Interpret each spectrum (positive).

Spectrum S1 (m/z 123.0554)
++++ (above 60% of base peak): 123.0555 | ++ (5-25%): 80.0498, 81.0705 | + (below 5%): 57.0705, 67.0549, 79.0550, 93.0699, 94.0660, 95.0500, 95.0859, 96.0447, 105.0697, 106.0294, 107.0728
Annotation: Likely Nicotinamide, NC(=O)c1cccnc1 (C6H6N2O, [M+H]+).

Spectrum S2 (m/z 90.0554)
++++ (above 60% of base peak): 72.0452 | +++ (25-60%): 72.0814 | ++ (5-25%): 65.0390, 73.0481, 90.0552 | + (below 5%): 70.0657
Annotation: C3H8NO2+; most likely C3H7NO2 as [M+H]+. No structure assigned.
Chance of each structure for C3H7NO2 [M+H]+: Alanine, CC(N)C(=O)O 0.13; 1-amino-1-hydroxypropan-2-one, CC(=O)C(N)O 0.04; not listed 0.83
Peak assignments: m/z 90.0552 C3H8NO2+ precursor; m/z 72.0452 C3H6NO+

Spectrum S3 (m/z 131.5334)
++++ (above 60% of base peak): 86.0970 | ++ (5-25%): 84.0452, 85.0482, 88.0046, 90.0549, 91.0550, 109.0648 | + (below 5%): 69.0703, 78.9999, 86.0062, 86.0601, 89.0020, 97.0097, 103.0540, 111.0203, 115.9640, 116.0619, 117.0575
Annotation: Unassigned.

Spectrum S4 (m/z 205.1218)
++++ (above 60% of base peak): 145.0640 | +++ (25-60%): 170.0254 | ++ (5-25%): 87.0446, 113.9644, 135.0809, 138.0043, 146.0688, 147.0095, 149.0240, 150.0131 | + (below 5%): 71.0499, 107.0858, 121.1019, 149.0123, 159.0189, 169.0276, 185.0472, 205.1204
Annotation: Best ion formula, uncertain: C13H17O2+.

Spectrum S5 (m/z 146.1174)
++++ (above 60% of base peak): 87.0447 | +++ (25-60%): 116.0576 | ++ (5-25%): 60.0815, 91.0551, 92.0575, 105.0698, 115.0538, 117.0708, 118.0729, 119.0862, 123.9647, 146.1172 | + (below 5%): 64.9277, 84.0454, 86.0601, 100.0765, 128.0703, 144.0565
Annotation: Tentatively Acetylcholine, CC(=O)OCC[N+](C)(C)C (C7H16NO2, [M]+).

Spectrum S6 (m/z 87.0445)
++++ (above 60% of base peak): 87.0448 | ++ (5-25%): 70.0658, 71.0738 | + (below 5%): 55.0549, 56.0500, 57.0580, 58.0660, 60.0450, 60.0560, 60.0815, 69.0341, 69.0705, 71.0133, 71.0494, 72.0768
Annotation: Neutral losses: H2O to 69.0341. Small ions: 71.0494 C4H7O+, 71.0133 C3H3O2+, 69.0341 C4H5O+.

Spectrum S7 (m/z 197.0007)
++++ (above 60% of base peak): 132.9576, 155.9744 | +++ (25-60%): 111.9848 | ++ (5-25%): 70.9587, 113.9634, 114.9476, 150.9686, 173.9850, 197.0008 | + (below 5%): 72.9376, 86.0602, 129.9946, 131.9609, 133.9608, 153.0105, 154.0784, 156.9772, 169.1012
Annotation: Reads as inorganic or metal-containing ion.

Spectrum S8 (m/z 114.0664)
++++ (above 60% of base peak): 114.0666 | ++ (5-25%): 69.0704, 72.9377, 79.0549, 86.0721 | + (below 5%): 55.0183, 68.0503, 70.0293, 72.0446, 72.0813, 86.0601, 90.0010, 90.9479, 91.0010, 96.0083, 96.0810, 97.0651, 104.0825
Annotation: C4H8N3O+; most likely C4H7N3O as [M+H]+. No structure assigned.

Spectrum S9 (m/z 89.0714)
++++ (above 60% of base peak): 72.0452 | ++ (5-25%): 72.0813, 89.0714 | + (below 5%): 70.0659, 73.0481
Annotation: C3H9N2O+; most likely C3H8N2O as [M+H]+. No structure assigned.
Chance of each structure for C3H8N2O [M+H]+: 1,1-Dimethylurea, CN(C)C(N)=O 0.07; alaninamide, CC(N)C(N)=O 0.04; beta-alaninamide, NCCC(N)=O 0.03; not listed 0.86
Peak assignments: m/z 89.0714 C3H9N2O+ precursor; m/z 72.0452 C3H6NO+

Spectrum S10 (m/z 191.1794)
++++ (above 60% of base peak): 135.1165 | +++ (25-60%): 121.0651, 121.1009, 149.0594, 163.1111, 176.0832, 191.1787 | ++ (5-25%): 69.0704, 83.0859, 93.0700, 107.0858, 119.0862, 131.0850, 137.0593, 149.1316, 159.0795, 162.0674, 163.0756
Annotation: Best ion formula, uncertain: C14H23+.

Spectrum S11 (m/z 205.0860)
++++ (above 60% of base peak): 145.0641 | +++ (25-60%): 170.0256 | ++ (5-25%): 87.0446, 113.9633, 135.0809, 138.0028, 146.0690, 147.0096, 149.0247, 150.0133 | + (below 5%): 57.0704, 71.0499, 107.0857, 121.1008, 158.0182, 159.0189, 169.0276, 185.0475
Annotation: Best ion formula, uncertain: C12H13O3+. The call may need more than this one scan.

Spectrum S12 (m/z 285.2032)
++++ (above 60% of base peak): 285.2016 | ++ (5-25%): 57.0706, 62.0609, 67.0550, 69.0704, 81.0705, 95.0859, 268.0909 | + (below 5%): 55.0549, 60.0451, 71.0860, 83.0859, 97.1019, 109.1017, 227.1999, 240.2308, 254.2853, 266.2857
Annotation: Small ions: 83.0859 C6H11+, 81.0705 C6H9+, 71.0860 C5H11+, 69.0704 C5H9+, 60.0451 C2H6NO+, 57.0706 C4H9+, 55.0549 C4H7+.

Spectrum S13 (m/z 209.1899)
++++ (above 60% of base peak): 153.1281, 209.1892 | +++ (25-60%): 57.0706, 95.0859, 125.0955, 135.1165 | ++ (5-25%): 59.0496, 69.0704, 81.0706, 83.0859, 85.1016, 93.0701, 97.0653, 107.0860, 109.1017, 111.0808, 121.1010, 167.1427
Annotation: Ion formula C14H25O+; adduct and structure open.
Chance of each structure for C14H26O2 [M+H-H2O]+: 2,4,7,9-Tetramethyl-5-decyne-4,7-diol, CC(C)CC(C)(O)C#CC(C)(O)CC(C)C 0.30; not listed 0.70
Peak assignments: m/z 209.1892 C14H25O+ precursor; m/z 167.1427 C11H19O+; m/z 153.1281 C10H17O+; m/z 135.1165 C10H15+; m/z 125.0955 C8H13O+; m/z 121.1010 C9H13+; m/z 111.0808 C7H11O+; m/z 109.1017 C8H13+; m/z 107.0860 C8H11+; m/z 97.0653 C6H9O+; m/z 95.0859 C7H11+; m/z 93.0701 C7H9+; m/z 85.1016 C6H13+; m/z 83.0859 C6H11+; m/z 81.0706 C6H9+; m/z 69.0704 C5H9+; m/z 59.0496 C3H7O+; m/z 57.0706 C4H9+

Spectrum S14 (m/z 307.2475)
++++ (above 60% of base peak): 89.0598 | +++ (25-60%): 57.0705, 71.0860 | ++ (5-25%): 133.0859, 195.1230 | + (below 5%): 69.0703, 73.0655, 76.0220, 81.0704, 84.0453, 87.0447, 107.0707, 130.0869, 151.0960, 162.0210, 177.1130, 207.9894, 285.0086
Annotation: Likely CCCCCCCCOCCOCCOCCOCCO (C16H34O5, [M+H]+). Likely class: Organooxygen compounds.
Chance of each structure for C16H34O5 [M+H]+: CCCCCCCCOCCOCCOCCOCCO 0.82; not listed 0.18
Peak assignments: m/z 195.1230 C8H19O5+; m/z 133.0859 C6H13O3+; m/z 89.0598 C4H9O2+; m/z 71.0860 C5H11+; m/z 69.0703 C5H9+; m/z 57.0705 C4H9+

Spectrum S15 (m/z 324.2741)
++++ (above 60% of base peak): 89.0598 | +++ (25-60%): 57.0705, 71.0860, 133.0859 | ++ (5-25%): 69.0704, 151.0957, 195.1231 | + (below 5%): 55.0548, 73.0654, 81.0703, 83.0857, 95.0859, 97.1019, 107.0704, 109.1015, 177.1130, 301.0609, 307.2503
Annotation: Tentatively CCCCCCCCOCCOCCOCCOCCO (C16H34O5, [M+NH4]+). Likely class: Organooxygen compounds.
Chance of each structure for C16H34O5 [M+NH4]+: CCCCCCCCOCCOCCOCCOCCO 0.64; not listed 0.36
Peak assignments: m/z 195.1231 C8H19O5+; m/z 177.1130 C8H17O4+; m/z 133.0859 C6H13O3+; m/z 107.0704 C4H11O3+; m/z 89.0598 C4H9O2+; m/z 83.0857 C6H11+; m/z 71.0860 C5H11+; m/z 69.0704 C5H9+; m/z 57.0705 C4H9+

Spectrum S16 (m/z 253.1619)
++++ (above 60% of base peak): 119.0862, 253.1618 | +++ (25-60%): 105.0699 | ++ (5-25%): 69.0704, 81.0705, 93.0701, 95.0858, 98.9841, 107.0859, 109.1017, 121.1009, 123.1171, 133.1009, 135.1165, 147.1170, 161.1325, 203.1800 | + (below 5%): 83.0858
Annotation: Best ion formula, uncertain: C15H25OS+.
Peak assignments: m/z 253.1618 C15H25OS+ precursor; m/z 203.1800 C15H23+; m/z 161.1325 C12H17+; m/z 147.1170 C11H15+; m/z 135.1165 C10H15+; m/z 133.1009 C10H13+; m/z 123.1171 C9H15+; m/z 121.1009 C9H13+; m/z 119.0862 C9H11+; m/z 109.1017 C8H13+; m/z 107.0859 C8H11+; m/z 105.0699 C8H9+; m/z 95.0858 C7H11+; m/z 93.0701 C7H9+; m/z 83.0858 C6H11+; m/z 81.0705 C6H9+; m/z 69.0704 C5H9+

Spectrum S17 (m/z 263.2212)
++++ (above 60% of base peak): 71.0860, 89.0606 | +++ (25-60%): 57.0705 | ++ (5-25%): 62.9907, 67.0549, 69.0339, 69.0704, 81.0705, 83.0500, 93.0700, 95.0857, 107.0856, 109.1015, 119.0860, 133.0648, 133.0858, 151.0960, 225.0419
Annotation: Tentatively 2-[2-(2-octoxyethoxy)ethoxy]ethanol, CCCCCCCCOCCOCCOCCO (C14H30O4, [M+H]+). Likely class: Organooxygen compounds.
Chance of each structure for C14H30O4 [M+H]+: 2-[2-(2-octoxyethoxy)ethoxy]ethanol, CCCCCCCCOCCOCCOCCO 0.67; 2-[2-[2-(2-ethylhexoxy)ethoxy]ethoxy]ethanol, CCCCC(CC)COCCOCCOCCO 0.04; not listed 0.29
Peak assignments: m/z 151.0960 C6H15O4+; m/z 119.0860 C9H11+; m/z 109.1015 C8H13+; m/z 107.0856 C8H11+; m/z 95.0857 C7H11+; m/z 93.0700 C7H9+; m/z 83.0500 C5H7O+; m/z 81.0705 C6H9+; m/z 71.0860 C5H11+; m/z 69.0704 C5H9+; m/z 69.0339 C4H5O+; m/z 67.0549 C5H7+; m/z 57.0705 C4H9+

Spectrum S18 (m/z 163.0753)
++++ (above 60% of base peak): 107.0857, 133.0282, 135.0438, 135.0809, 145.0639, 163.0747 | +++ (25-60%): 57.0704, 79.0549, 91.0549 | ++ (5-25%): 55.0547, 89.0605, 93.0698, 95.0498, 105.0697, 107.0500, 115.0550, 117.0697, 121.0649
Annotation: Ion formula C10H11O2+; adduct and structure open. May be an in-source fragment.
Peak assignments: m/z 163.0747 C10H11O2+ precursor; m/z 135.0809 C9H11O+; m/z 135.0438 C8H7O2+; m/z 133.0282 C8H5O2+; m/z 121.0649 C8H9O+; m/z 117.0697 C9H9+; m/z 115.0550 C9H7+; m/z 107.0857 C8H11+; m/z 107.0500 C7H7O+; m/z 105.0697 C8H9+; m/z 95.0498 C6H7O+; m/z 93.0698 C7H9+; m/z 91.0549 C7H7+; m/z 79.0549 C6H7+; m/z 55.0547 C4H7+

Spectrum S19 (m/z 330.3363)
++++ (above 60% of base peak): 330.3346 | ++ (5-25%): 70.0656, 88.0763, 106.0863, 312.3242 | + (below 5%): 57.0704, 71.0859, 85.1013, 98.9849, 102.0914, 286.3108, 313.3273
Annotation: Small ions: 106.0863 C4H12NO2+, 102.0914 C5H12NO+, 88.0763 C4H10NO+, 85.1013 C6H13+, 71.0859 C5H11+, 70.0656 C4H8N+, 57.0704 C4H9+. Often a marker: 70.0656 (proline immonium); isomers are possible.

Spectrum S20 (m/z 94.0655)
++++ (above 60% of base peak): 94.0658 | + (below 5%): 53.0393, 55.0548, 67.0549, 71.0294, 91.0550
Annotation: Best ion formula, uncertain: C6H8N+.
Peak assignments: m/z 94.0658 C6H8N+ precursor; m/z 67.0549 C5H7+; m/z 55.0548 C4H7+; m/z 53.0393 C4H5+

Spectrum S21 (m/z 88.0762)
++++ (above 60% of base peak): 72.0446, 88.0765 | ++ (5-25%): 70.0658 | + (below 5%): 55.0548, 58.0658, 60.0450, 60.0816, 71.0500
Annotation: C4H10NO+; most likely C4H9NO as [M+H]+. No structure assigned.
Chance of each structure for C4H9NO [M+H]+: Dimethylacetamide, CC(=O)N(C)C 0.34; Butyramide, CCCC(N)=O 0.14; Isobutyramide, CC(C)C(N)=O 0.11; 3-aminobut-3-en-1-ol, C=C(N)CCO 0.04; 3-iminobutan-1-ol, CC(=N)CCO 0.04; not listed 0.33
Peak assignments: m/z 88.0765 C4H10NO+ precursor; m/z 72.0446 C3H6NO+; m/z 70.0658 C4H8N+

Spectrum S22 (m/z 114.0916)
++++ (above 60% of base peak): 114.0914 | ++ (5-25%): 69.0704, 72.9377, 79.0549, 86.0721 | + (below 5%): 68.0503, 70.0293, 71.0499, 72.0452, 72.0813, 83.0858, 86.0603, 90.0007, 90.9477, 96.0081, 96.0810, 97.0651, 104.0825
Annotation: Tentatively Caprolactam, OC1=NCCCCC1 (C6H11NO, [M+H]+).
Chance of each structure: Caprolactam, OC1=NCCCCC1 as [M+H]+ 0.67; Aminocaproic acid, NCCCCCC(=O)O as [M+H-H2O]+ 0.04; not listed 0.29
Peak assignments: m/z 114.0914 C6H12NO+ precursor; m/z 97.0651 C6H9O+; m/z 96.0810 C6H10N+; m/z 86.0603 C4H8NO+; m/z 79.0549 C6H7+; m/z 72.0813 C4H10N+; m/z 72.0452 C3H6NO+; m/z 71.0499 C4H7O+; m/z 70.0293 C3H4NO+; m/z 69.0704 C5H9+; m/z 68.0503 C4H6N+

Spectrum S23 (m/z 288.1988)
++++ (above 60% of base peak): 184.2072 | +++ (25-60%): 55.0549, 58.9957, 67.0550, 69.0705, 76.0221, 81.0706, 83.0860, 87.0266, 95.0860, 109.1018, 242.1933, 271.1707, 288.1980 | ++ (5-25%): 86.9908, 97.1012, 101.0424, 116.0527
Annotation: Neutral losses: CH2O2 to 242.1933. Small ions: 109.1018 C8H13+, 97.1012 C7H13+, 95.0860 C7H11+, 83.0860 C6H11+, 81.0706 C6H9+, 69.0705 C5H9+, 55.0549 C4H7+.

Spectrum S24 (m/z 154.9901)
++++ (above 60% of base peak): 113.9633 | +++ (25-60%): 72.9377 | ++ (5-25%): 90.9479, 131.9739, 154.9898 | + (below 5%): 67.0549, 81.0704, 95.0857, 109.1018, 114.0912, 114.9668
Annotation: Reads as inorganic or metal-containing ion.

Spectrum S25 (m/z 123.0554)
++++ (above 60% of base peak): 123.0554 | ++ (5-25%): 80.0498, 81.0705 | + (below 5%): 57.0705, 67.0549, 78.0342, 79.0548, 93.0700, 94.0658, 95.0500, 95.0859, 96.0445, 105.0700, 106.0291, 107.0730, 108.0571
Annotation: Likely Nicotinamide, NC(=O)c1cccnc1 (C6H6N2O, [M+H]+).
Chance of each structure for C6H6N2O [M+H]+: Nicotinamide, NC(=O)c1cccnc1 0.82; not listed 0.18
Peak assignments: m/z 123.0554 C6H7N2O+ precursor; m/z 106.0291 C6H4NO+; m/z 96.0445 C5H6NO+; m/z 80.0498 C5H6N+; m/z 78.0342 C5H4N+; m/z 67.0549 C5H7+

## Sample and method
Species named by the depositors: Rattus norvegicus
Instrument: Thermo Q Exactive HF-X Orbitrap
This injection: method: positive ion mode, reversed phase HSS T3; material: Rat H9C2 cell line; chromatography: Reversed phase; ACQUITY UPLC HSS T3 (100 x 2.1mm,1.8um)
Title: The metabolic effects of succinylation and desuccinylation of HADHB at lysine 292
